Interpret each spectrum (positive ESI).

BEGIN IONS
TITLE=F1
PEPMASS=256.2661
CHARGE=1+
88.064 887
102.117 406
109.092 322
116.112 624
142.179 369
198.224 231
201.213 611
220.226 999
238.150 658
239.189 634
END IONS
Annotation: Ion formula probably C16H34NO+. This scan alone may not settle the call. Some main peaks are unassigned, so the spectrum may be mixed. RT = 37.8 min

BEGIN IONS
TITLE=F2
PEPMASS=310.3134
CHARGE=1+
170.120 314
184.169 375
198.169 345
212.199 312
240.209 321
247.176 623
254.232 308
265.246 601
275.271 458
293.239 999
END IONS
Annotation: Ion formula probably C20H40NO+. Some main peaks are unassigned, so the spectrum may be mixed. RT = 37.8 min

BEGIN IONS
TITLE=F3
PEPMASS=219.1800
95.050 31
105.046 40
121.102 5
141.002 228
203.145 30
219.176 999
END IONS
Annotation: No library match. Formula: undetermined. RT = 37.9 min

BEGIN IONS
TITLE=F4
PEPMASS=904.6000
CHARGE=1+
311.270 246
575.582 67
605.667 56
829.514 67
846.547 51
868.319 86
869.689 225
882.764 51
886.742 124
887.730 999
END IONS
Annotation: Ion formula probably C47H87NO13P+. Some main peaks are unassigned, so the spectrum may be mixed. RT = 38.3 min

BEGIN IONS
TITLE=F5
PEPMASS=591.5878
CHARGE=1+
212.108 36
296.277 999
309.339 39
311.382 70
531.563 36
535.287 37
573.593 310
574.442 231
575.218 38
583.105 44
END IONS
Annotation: Ion formula probably C38H75N2O2+. Some main peaks are unassigned, so the spectrum may be mixed. RT = 38.4 min

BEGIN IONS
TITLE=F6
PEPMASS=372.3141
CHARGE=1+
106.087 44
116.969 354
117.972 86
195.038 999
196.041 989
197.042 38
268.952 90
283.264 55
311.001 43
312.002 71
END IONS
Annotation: Ion formula probably C21H42NO4+. This scan alone may not settle the call. Some main peaks are unassigned, so the spectrum may be mixed. RT = 38.8 min

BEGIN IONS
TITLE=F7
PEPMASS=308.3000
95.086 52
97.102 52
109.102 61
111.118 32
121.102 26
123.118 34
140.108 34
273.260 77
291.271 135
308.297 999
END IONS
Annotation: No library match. Formula: undetermined. By mass alone: 97.102 C7H13+, 95.086 C7H11+. RT = 38.9 min

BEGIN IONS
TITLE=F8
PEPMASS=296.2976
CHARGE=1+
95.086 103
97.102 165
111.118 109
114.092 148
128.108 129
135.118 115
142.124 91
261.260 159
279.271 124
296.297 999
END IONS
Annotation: Probably FA 19:1 amide, C19H37NO, as [M+H]+. (p = 0.78). RT = 39.9 min.
Fragment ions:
95.086 C7H11+
97.102 C7H13+
111.118 C8H15+
114.092 C6H12NO+
128.108 C7H14NO+
135.118 C10H15+
142.124 C8H16NO+
261.260 C19H33+
279.271 C19H35O+
296.297 C19H38NO+ precursor

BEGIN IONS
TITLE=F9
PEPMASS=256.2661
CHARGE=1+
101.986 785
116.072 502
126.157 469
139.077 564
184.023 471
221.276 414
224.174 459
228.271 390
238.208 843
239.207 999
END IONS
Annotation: Ion formula probably C16H34NO+. This scan alone may not settle the call. Some main peaks are unassigned, so the spectrum may be mixed. RT = 40.1 min

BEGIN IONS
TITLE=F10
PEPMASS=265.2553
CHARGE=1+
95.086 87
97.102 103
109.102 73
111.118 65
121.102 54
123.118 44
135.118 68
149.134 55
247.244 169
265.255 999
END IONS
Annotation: Ion formula C18H33O+; adduct and structure open. (p = 1.00). RT = 40.6 min.
Fragment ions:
95.086 C7H11+
97.102 C7H13+
109.102 C8H13+
111.118 C8H15+
121.102 C9H13+
123.118 C9H15+
135.118 C10H15+
149.134 C11H17+
247.244 C18H31+
265.255 C18H33O+ precursor

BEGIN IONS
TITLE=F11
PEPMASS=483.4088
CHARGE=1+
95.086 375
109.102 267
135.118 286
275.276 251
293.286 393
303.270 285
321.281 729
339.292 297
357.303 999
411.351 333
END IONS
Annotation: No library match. Formula candidates: C29H55O5+ (95% of fragment height). The first would be C29H54O5 as [M+H]+. Assuming C29H55O5+: assigned ions: 411.351 C25H47O4+, 357.303 C21H41O4+, 339.292 C21H39O3+, 321.281 C21H37O2+, 293.286 C20H37O+, 275.276 C20H35+, 135.118 C10H15+, 109.102 C8H13+, 95.086 C7H11+. RT = 40.8 min

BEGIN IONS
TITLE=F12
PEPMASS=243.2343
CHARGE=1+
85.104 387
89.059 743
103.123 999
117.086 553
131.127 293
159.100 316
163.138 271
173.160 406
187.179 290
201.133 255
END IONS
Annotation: Ion formula C15H31O2+; adduct and structure open. This scan alone may not settle the call. Some main peaks are unassigned, so the spectrum may be mixed. RT = 41.0 min

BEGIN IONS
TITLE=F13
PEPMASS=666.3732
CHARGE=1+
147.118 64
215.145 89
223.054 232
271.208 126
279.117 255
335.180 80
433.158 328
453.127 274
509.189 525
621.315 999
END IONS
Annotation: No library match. Formula candidates: C35H58NO7P2+ (100% of fragment height). Neutral losses: C2H7N to 621.315. By mass alone: 147.118 C11H15+. RT = 41.6 min

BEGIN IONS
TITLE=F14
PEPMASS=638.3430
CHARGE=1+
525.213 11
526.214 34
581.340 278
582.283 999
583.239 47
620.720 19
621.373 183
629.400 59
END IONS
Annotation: Ion formula probably C33H54NO7P2+. Another ion of the same compound would help confirm this. RT = 41.9 min

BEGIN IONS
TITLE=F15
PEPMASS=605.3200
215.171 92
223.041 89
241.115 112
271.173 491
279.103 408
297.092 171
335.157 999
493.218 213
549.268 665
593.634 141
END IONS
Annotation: [M+H]+ of C33H50O6P2, probably Bis (2,4-di-tert-butylphenyl) pentaerythritol diphosphite, CC(C)(C)c1ccc(OP2OCC3(CO2)COP(Oc2ccc(C(C)(C)C)cc2C(C)(C)C)OC3)c(C(C)(C)C)c1. This scan alone may not settle the call. (p = 0.73). RT = 42.6 min.
Chance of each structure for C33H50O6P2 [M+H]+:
Bis (2,4-di-tert-butylphenyl) pentaerythritol diphosphite, CC(C)(C)c1ccc(OP2OCC3(CO2)COP(Oc2ccc(C(C)(C)C)cc2C(C)(C)C)OC3)c(C(C)(C)C)c1: 0.73
none of these: 0.27
Fragment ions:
271.173 C18H23O2+
279.103 C18H15O3+
335.157 C15H29O4P2+

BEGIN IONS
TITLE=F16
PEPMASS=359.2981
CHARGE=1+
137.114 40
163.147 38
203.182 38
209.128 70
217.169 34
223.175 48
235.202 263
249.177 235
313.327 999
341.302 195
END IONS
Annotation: Ion formula C24H39O2+; adduct and structure open. This scan alone may not settle the call. Some main peaks are unassigned, so the spectrum may be mixed. RT = 42.7 min

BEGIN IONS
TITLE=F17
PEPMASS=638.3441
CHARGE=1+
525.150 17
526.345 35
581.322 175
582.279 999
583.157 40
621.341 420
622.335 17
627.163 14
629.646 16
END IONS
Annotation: Ion formula probably C33H54NO7P2+. Another ion of the same compound would help confirm this. (p = 0.63). RT = 43.0 min.
Fragment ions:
581.322 C31H51O6P2+
582.279 C29H46NO7P2+
621.341 C33H53NO6P2+•

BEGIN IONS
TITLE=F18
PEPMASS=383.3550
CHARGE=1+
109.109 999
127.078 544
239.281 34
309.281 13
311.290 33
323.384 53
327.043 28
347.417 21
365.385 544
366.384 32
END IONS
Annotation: Ion formula C24H47O3+; adduct and structure open. This scan alone may not settle the call. Some main peaks are unassigned, so the spectrum may be mixed. RT = 43.5 min

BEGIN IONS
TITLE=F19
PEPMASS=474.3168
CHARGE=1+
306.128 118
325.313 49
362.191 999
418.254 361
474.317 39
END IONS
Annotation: Ion formula probably C28H45NO3P+. (p = 0.72). RT = 43.6 min.
Chance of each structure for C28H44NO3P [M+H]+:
CC(C)(C)c1ccc(OP(N)(=O)Oc2ccc(C(C)(C)C)cc2C(C)(C)C)c(C(C)(C)C)c1 (in silico): 0.18
none of these: 0.82
Fragment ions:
306.128 C16H21NO3P+
362.191 C20H29NO3P+
418.254 C24H37NO3P+
474.317 C28H45NO3P+ precursor

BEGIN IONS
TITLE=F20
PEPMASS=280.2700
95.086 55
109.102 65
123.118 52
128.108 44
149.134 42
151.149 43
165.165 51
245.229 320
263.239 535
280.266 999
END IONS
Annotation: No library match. Formula: undetermined. RT = 43.9 min

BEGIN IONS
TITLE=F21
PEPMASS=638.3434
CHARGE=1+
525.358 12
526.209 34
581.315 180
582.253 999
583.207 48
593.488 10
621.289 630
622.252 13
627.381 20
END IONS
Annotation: Ion formula probably C33H54NO7P2+. Another ion of the same compound would help confirm this. Some main peaks are unassigned, so the spectrum may be mixed. RT = 44.1 min

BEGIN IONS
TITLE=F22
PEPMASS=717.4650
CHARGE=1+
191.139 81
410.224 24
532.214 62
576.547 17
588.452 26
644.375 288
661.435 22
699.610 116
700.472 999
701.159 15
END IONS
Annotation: Ion formula probably C42H61N4O6+. Another ion of the same compound would help confirm this. Some main peaks are unassigned, so the spectrum may be mixed. RT = 44.4 min

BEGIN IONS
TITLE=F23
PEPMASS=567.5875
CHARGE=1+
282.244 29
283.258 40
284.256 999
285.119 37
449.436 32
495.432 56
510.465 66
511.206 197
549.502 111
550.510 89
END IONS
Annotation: Ion formula probably C36H75N2O2+. RT = 44.5 min

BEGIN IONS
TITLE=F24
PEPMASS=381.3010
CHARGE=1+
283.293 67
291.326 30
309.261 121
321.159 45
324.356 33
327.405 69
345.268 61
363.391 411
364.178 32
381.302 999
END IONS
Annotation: Ion formula probably C21H42NaO4+. Another ion of the same compound would help confirm this. RT = 44.5 min

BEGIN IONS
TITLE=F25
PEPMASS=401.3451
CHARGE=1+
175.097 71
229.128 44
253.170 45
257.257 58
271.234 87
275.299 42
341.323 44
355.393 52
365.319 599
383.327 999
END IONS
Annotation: C27H45O2+; most likely C27H44O2 as [M+H]+. No structure assigned. RT = 44.7 min

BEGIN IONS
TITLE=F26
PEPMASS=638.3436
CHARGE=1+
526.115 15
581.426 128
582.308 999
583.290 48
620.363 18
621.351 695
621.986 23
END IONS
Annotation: Ion formula probably C33H54NO7P2+. Another ion of the same compound would help confirm this. RT = 45.2 min

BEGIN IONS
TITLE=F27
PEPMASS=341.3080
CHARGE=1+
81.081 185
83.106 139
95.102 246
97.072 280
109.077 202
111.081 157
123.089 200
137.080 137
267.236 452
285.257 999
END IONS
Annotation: Ion formula probably C21H41O3+. Some main peaks are unassigned, so the spectrum may be mixed. RT = 45.3 min

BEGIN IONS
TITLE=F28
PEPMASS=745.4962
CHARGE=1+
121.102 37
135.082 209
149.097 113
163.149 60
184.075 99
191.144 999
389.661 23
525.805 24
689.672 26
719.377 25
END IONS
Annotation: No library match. Formula candidates: C43H69O10+ (70% of fragment height). The first would be C43H68O10 as [M+H]+. Assuming C43H69O10+: fragment formulas: 191.144 C13H19O+, 163.149 C12H19+, 149.097 C10H13O+, 135.082 C9H11O+. RT = 45.4 min

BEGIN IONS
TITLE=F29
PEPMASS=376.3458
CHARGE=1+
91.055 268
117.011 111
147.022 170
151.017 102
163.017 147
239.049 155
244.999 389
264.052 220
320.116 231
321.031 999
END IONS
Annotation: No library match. Formula: undetermined. By mass alone: 91.055 C7H7+. RT = 45.6 min

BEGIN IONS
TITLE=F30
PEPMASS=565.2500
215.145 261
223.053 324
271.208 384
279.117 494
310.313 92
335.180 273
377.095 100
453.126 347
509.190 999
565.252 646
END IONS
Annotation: Ion formula probably C29H43O7P2+. (p = 0.58). RT = 45.6 min.
Fragment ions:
215.145 C15H19O+
223.053 C11H12O3P+
271.208 C19H27O+
279.117 C15H20O3P+
335.180 C19H28O3P+
377.095 C15H23O7P2+
453.126 C21H27O7P2+
509.190 C25H35O7P2+
565.252 C29H43O7P2+ precursor

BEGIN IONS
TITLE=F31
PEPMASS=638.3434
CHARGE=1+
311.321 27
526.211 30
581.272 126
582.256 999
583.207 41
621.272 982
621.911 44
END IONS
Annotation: Ion formula probably C33H54NO7P2+. Another ion of the same compound would help confirm this. Some main peaks are unassigned, so the spectrum may be mixed. RT = 46.2 min

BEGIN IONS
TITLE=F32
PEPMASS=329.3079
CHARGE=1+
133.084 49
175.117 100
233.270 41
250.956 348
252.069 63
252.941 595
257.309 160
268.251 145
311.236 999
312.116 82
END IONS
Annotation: Ion formula probably C20H41O3+. Some main peaks are unassigned, so the spectrum may be mixed. RT = 46.3 min

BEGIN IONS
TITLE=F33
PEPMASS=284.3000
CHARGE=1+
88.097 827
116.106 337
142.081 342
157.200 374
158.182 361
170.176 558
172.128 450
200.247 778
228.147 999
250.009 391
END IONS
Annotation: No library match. Formula: undetermined. RT = 46.7 min

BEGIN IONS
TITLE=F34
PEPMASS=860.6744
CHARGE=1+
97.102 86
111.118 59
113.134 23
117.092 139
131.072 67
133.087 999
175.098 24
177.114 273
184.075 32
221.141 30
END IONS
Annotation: [M+NH4]+ of C44H90O14; a weak lead is CCCCCCCCCCCCCCCCCCOCCOCCOCCOCCOCCOCCOCCOCCOCCOCCOCCOCCOCCO or something close to it. (p = 0.52). RT = 46.8 min.
Chance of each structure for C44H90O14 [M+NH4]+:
CCCCCCCCCCCCCCCCCCOCCOCCOCCOCCOCCOCCOCCOCCOCCOCCOCCOCCOCCO: 0.38
none of these: 0.62
Fragment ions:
97.102 C7H13+
111.118 C8H15+
117.092 C6H13O2+
131.072 C6H11O3+
133.087 C6H13O3+
177.114 C8H17O4+

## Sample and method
Species: Mus musculus
Instrument: LTQ Orbitrap Velos
Preparation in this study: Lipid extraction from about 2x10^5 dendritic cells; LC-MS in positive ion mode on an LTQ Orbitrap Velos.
Run details: treatment: untreated; time: 0 h; method: lipidomics, positive mode, LTQ Orbitrap Velos; material: dendritic cells
Study: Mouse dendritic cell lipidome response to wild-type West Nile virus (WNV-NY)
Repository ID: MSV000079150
